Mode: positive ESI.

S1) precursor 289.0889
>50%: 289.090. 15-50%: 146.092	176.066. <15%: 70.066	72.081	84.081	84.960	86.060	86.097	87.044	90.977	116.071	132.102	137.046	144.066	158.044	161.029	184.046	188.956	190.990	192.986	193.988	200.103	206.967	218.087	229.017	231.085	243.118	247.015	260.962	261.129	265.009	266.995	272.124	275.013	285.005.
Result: Small ions: 87.044 C4H7O2+, 86.097 C5H12N+, 86.060 C4H8NO+, 84.081 C5H10N+, 72.081 C4H10N+, 70.066 C4H8N+. Possible markers: 86.097 (leucine or isoleucine immonium). It comes off at 20 s.

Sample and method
Source: Homo sapiens
Instrument: Q Exactive
Study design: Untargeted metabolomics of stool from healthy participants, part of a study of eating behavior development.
Clinical group: healthy
Method: C18 RP-UHPLC, Q Exactive, positive mode
Material: stool
Extract: ethanol-water (9:1)
Study: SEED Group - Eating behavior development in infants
Keywords: Metabolomics
